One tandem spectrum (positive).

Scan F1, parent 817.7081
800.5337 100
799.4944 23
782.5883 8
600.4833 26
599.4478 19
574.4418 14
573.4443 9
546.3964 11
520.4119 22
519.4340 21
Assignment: Best ion formula, uncertain: C51H94NO6+. The selected precursor is its M+1 isotope peak. RT = 20.2 min

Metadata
Organism: Mus musculus
Acquired on: LTQ-FT Thermo Scientific
Treatment: fasted, normal chow diet
Genotype: wild type
Method: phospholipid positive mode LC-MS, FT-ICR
Material: hepatocyte lipid droplets
Project: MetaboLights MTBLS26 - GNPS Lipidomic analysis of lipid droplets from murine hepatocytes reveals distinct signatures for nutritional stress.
Tags: murine
